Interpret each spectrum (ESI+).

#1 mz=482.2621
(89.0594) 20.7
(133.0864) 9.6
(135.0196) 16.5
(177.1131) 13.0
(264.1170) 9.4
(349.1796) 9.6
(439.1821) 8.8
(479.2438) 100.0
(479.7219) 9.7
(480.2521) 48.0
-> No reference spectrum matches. No formula scored well. By mass alone: 133.0864 C6H13O3+, 89.0594 C4H9O2+. Commonly read as 89.0594 (polyethylene glycol unit), though other structures fit. Eluted at 185 s.

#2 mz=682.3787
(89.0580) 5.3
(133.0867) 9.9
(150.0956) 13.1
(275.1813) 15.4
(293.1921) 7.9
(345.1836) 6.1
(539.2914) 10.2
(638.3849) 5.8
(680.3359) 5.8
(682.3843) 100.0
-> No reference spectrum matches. No formula scored well. Precursor loses CO2 to 638.3849. By mass alone: 133.0867 C6H13O3+. Commonly read as 133.0867 (polyethylene glycol unit), though other structures fit. Eluted at 237 s.

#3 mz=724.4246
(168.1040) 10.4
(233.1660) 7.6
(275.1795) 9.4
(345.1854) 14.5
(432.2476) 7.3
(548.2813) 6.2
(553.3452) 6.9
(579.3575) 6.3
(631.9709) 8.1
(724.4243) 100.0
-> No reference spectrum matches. No formula scored well. Eluted at 251 s.

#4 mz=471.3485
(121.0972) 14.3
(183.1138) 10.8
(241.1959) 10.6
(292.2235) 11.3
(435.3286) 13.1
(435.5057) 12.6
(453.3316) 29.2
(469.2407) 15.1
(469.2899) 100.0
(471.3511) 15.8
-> Ion formula probably C30H47O4+. Some main peaks are unassigned, so the spectrum may be mixed. Eluted at 268 s.

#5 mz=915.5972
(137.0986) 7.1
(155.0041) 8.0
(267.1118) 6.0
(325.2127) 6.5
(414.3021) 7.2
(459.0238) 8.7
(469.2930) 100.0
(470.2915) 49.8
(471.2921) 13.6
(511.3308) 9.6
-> Likely formula C27H42O5 ([2M+Na]+, ion C54H84NaO10+). Another ion of the same compound would help confirm this. Eluted at 281 s.
Peak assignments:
- 325.2127 C20H30NaO2+

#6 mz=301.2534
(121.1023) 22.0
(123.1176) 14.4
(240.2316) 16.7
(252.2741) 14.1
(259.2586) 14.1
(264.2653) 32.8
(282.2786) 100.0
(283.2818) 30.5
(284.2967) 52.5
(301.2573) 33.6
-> Ion formula probably C21H33O+. This scan alone may not settle the call. Some main peaks are unassigned, so the spectrum may be mixed. Eluted at 362 s.

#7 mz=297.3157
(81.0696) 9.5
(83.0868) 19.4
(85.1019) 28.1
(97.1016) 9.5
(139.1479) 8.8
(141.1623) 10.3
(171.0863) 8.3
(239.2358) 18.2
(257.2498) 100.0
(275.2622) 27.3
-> Ion formula probably C20H41O+. Some main peaks are unassigned, so the spectrum may be mixed. Eluted at 462 s.

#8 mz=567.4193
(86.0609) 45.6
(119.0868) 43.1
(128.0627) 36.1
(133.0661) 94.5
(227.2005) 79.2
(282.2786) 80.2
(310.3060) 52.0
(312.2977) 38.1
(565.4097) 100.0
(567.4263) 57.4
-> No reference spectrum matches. No formula scored well. Eluted at 515 s.

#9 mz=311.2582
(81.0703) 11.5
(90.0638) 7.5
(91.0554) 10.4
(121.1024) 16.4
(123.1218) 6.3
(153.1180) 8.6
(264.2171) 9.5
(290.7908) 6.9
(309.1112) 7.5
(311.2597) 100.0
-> Ion formula C19H35O3+; adduct and structure open. Possibly formed in the source. Eluted at 538 s.

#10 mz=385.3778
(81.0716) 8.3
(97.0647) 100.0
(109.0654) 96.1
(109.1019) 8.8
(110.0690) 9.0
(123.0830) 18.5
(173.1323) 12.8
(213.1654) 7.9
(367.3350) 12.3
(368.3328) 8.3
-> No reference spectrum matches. Candidate ion formulas, none certain: C23H49N2O2+ (55% of fragment height). By mass alone: 173.1323 C13H17+, 109.1019 C8H13+, 109.0654 C7H9O+. Eluted at 567 s.

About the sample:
Organism: Homo sapiens
Mass spectrometer: maXis
Preparation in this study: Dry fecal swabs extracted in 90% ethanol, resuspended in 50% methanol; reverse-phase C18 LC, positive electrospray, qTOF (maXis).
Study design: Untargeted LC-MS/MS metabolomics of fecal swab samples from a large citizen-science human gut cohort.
Material: feces
Extract: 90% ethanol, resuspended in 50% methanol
Clinical group: unhealthy (not otherwise specified)
Title: AmericanGut3K dataset
Keywords: Fecal
